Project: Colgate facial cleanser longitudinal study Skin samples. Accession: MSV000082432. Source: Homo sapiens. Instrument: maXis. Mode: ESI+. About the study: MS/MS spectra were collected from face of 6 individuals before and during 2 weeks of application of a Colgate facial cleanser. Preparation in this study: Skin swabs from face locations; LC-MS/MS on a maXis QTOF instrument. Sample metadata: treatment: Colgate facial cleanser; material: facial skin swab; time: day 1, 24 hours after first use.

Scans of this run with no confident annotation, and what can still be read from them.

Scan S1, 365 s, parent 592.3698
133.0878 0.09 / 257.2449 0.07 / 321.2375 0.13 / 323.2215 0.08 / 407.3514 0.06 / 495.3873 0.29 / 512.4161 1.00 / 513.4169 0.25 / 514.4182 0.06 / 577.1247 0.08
Neutral losses: SO3 to 512.4161. Fragment formulas: 495.3873 C26H55O8+, 323.2215 C19H31O4+. Ion formula probably C26H58NO11S+.

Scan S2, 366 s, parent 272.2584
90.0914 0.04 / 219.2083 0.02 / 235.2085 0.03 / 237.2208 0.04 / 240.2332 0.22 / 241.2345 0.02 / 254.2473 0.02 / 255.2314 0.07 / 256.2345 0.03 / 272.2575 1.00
Neutral losses: NH3 to 255.2314, CH4O to 240.2332, H2O + NH3 to 237.2208. Ion C16H34NO2+, likely [M+H]+ of C16H33NO2; structure open. A better scan would help confirm this. (p = 0.86).
Ranked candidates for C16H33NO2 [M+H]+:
- Myristoyl Ethanolamide, CCCCCCCCCCCCCC(=O)NCCO: 0.28
- none of these: 0.72

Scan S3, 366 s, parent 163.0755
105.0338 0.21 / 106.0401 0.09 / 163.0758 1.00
Ion formula C10H11O2+; adduct and structure open. Possibly formed in the source. (p = 1.00)

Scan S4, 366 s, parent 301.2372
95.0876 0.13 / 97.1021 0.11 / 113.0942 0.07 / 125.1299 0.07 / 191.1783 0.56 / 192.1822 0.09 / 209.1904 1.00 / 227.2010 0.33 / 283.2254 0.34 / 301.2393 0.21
Neutral losses: H2O to 283.2254. Ion C17H33O4+, likely [M+H]+ of C17H32O4; structure open. (p = 0.82)

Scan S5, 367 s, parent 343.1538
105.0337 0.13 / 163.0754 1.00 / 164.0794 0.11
Assigned ions: 163.0754 C10H11O2+, 105.0337 C7H5O+. [M+H]+ of C20H22O5; best candidate, uncertain: Di(propylene glycol) dibenzoate, CC(COCC(C)OC(=O)c1ccccc1)OC(=O)c1ccccc1. (p = 0.61).
Ranked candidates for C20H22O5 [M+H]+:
- Di(propylene glycol) dibenzoate, CC(COCC(C)OC(=O)c1ccccc1)OC(=O)c1ccccc1: 0.61
- 2-(2-benzoyloxypropoxy)propyl benzoate, CC(COC(=O)c1ccccc1)OCC(C)OC(=O)c1ccccc1: 0.11
- 3-(3-benzoyloxypropoxy)propyl benzoate, O=C(OCCCOCCCOC(=O)c1ccccc1)c1ccccc1: 0.10
- 2-(1-benzoyloxypropan-2-yloxy)propyl benzoate, CC(COC(=O)c1ccccc1)OC(C)COC(=O)c1ccccc1: 0.09
- none of these: 0.09

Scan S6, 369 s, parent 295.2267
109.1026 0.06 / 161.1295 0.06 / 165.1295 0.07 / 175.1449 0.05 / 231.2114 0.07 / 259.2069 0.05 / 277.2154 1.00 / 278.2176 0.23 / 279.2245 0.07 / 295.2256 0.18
Neutral losses: H2O to 277.2154. Assigned ions: 277.2154 C18H29O2+, 231.2114 C17H27+. Ion formula C18H31O3+; adduct and structure open. (p = 1.00)

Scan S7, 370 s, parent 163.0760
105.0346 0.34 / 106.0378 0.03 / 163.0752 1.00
Ion formula C10H11O2+; adduct and structure open. Possibly formed in the source. (p = 1.00)

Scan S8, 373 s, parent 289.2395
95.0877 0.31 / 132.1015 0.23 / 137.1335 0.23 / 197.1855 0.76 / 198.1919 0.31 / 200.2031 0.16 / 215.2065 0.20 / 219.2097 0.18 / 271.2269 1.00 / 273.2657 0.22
Ion formula C16H33O4+; adduct and structure open. A better scan would help confirm this. Some main peaks are unassigned, so the spectrum may be mixed.

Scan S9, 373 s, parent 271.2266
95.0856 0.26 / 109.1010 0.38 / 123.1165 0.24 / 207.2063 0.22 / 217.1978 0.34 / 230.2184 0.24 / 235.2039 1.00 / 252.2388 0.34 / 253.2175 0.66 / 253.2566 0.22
Neutral losses: H2O to 253.2175. Assigned ions: 253.2175 C16H29O2+, 235.2039 C16H27O+, 109.1010 C8H13+, 95.0856 C7H11+. Ion formula C16H31O3+; adduct and structure open.

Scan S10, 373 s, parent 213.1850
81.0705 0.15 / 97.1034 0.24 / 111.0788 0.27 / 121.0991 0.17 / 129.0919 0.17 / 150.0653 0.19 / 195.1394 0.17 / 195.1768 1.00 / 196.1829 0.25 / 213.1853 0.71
Main product ions: 129.0919 C7H13O2+, 81.0705 C6H9+. Ion formula C13H25O2+; adduct and structure open.

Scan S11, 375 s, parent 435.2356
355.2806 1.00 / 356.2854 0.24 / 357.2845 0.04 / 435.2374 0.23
Neutral losses: SO3 to 355.2806. Ion C19H40NaO7S+, likely [M+Na]+ of C19H40O7S; structure open. Class: Organic sulfuric acids and derivatives. (p = 0.89).
Ranked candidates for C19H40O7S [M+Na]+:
- 2-[2-(2-tridecoxyethoxy)ethoxy]ethyl hydrogen sulfate, CCCCCCCCCCCCCOCCOCCOCCOS(=O)(=O)O: 0.40
- none of these: 0.60

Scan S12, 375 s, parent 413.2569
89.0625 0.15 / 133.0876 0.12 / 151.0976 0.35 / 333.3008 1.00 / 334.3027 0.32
Neutral losses: SO3 to 333.3008. Ion C19H41O7S+, likely [M+H]+ of C19H40O7S; structure open. A better scan would help confirm this. (p = 0.70).
Ranked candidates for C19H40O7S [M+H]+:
- 2-[2-(2-tridecoxyethoxy)ethoxy]ethyl hydrogen sulfate, CCCCCCCCCCCCCOCCOCCOCCOS(=O)(=O)O: 0.27
- none of these: 0.73

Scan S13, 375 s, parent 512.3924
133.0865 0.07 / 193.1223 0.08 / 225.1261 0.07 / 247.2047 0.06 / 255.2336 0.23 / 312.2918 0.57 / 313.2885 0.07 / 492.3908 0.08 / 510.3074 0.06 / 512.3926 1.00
Fragments: 312.2918 C19H38NO2+, 255.2336 C16H31O2+. Ion formula probably C29H54NO6+. (p = 0.58)

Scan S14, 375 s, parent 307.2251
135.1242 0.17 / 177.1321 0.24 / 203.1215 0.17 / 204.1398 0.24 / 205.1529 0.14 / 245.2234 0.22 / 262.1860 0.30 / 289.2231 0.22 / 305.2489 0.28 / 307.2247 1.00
Ion formula probably C19H31O3+. A better scan would help confirm this. Some main peaks are unassigned, so the spectrum may be mixed.

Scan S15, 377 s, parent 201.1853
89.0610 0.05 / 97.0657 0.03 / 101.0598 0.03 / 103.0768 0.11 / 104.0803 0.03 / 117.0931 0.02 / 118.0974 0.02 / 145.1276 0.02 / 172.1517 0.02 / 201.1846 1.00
Ion formula C12H25O2+; adduct and structure open. A better scan would help confirm this.

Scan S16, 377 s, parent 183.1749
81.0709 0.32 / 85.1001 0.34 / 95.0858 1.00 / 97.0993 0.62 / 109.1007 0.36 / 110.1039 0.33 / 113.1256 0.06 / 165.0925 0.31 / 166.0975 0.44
Ion C12H23O+, likely [M+H-H2O]+ of C12H24O2; structure open. A better scan would help confirm this. (p = 0.76).
Ranked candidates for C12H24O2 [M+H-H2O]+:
- Dodecanoic acid, CCCCCCCCCCCC(=O)O: 0.21
- none of these: 0.79

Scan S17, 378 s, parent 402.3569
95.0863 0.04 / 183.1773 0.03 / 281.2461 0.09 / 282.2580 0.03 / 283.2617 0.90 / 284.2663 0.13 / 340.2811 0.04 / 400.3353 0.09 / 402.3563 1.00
[M]+ of C23H48NO4; a weak lead is 2-hexadecanoyloxyethyl-bis(2-hydroxyethyl)-methylazanium, CCCCCCCCCCCCCCCC(=O)OCC[N+](C)(CCO)CCO or something close to it. A better scan would help confirm this. (p = 0.64).
Ranked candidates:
- 2-hexadecanoyloxyethyl-bis(2-hydroxyethyl)-methylazanium, CCCCCCCCCCCCCCCC(=O)OCC[N+](C)(CCO)CCO as [M]+: 0.64
- 2-[2-[2-(methylamino)ethoxy]ethoxy]ethyl hexadecanoate, CCCCCCCCCCCCCCCC(=O)OCCOCCOCCNC as [M+H]+: 0.03
- none of these: 0.33

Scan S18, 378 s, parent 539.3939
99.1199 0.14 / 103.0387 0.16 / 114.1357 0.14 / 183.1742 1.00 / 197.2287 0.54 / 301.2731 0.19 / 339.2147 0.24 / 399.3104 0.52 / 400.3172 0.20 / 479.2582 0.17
Peaks explained: 399.3104 C23H43O5+, 339.2147 C19H31O5+, 301.2731 C18H37O3+, 183.1742 C12H23O+. Ion formula probably C31H55O7+. (p = 0.58)

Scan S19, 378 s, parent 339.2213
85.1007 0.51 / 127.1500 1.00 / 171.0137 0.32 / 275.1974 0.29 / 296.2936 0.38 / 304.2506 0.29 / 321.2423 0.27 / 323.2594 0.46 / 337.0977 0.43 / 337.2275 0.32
Ion formula probably C16H35O5S+. A better scan would help confirm this. Some main peaks are unassigned, so the spectrum may be mixed.

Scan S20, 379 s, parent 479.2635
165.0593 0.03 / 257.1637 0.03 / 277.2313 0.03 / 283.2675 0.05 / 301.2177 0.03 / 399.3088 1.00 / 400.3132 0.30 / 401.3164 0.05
Neutral losses: SO3 to 399.3088. [M+Na]+ of C21H44O8S; probably CCCCCCCCCCCCCOCCOCCOCCOCCOS(=O)(=O)O or a near isomer. (p = 0.74).
Ranked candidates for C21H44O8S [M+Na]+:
- CCCCCCCCCCCCCOCCOCCOCCOCCOS(=O)(=O)O: 0.74
- none of these: 0.26

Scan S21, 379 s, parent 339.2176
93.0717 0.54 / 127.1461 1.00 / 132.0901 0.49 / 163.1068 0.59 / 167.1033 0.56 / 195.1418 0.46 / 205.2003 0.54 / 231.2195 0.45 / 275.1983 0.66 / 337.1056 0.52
Ion formula probably C16H35O5S+. A better scan would help confirm this. Some main peaks are unassigned, so the spectrum may be mixed.

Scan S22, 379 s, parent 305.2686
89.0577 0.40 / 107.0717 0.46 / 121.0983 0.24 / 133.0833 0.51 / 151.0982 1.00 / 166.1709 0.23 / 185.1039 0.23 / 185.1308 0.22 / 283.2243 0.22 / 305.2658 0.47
Ion formula probably C17H37O4+. Possibly formed in the source. Some main peaks are unassigned, so the spectrum may be mixed.

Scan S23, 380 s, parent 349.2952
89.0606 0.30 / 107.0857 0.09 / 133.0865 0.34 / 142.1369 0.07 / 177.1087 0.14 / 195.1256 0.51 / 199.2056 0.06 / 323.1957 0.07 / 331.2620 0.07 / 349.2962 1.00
Ion formula C19H41O5+; adduct and structure open. A better scan would help confirm this.

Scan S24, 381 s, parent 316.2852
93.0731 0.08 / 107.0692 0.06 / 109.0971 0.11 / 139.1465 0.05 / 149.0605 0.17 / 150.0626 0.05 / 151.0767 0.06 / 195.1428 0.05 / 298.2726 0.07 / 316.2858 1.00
Ion formula C18H38NO3+; adduct and structure open. A better scan would help confirm this.

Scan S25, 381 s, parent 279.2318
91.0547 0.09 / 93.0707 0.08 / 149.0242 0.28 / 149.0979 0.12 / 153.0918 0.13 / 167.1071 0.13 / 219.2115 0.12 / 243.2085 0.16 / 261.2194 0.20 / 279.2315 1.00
Neutral losses: C2H4O2 to 219.2115. Fragments: 261.2194 C18H29O+, 243.2085 C18H27+, 167.1071 C10H15O2+. Ion formula C18H31O2+; adduct and structure open. (p = 0.99)

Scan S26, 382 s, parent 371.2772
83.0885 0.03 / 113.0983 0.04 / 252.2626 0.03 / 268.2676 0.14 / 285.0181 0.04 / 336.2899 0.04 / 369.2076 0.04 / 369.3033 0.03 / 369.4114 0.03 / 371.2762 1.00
Ion formula C19H40NaO5+; adduct and structure open. Another ion of the same compound would help confirm this.

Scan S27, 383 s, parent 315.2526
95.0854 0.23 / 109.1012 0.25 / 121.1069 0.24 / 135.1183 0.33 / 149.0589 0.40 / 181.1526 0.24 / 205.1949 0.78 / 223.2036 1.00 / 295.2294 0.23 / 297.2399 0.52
Assigned ions: 223.2036 C15H27O+, 205.1949 C15H25+. A weak lead: MG 15:1, C18H34O4, [M+H]+.

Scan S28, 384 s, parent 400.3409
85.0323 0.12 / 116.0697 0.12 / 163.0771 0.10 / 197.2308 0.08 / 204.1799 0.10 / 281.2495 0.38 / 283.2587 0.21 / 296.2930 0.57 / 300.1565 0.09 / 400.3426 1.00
Main product ions: 296.2930 C19H38NO+, 281.2495 C18H33O2+. Ion formula C23H46NO4+; adduct and structure open.

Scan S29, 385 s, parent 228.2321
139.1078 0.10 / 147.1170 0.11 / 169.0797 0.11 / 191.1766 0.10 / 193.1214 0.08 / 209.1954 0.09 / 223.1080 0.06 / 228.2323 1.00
Ion formula probably C14H30NO+.

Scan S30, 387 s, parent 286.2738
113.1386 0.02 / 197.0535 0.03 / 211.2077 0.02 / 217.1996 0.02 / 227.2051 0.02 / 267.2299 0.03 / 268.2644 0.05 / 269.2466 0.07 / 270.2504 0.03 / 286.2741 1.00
Neutral losses: NH3 to 269.2466, H2O to 268.2644. Fragment formulas: 269.2466 C17H33O2+, 268.2644 C17H34NO+. Ion formula C17H36NO2+; adduct and structure open.

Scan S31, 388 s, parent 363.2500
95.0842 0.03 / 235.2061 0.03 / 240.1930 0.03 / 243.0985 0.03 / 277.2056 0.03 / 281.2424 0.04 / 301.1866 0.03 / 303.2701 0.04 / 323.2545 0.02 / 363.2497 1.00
Ion formula probably C20H36NaO4+. A better scan would help confirm this.

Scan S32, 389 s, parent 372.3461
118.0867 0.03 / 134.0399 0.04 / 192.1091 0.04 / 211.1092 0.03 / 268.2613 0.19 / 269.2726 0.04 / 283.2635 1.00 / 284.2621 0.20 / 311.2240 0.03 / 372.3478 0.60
Ion formula probably C22H46NO3+. A better scan would help confirm this. (p = 0.80)

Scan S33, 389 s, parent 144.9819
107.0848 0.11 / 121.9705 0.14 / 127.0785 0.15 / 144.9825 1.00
Ion formula probably C5H2N2NaS+. A better scan would help confirm this.

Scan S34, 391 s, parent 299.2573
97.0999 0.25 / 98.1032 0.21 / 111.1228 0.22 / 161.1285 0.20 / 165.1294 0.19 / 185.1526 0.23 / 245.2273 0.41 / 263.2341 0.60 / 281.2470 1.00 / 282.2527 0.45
Neutral losses: H2O to 281.2470, 3 H2O to 245.2273. Ion formula C18H35O3+; adduct and structure open.
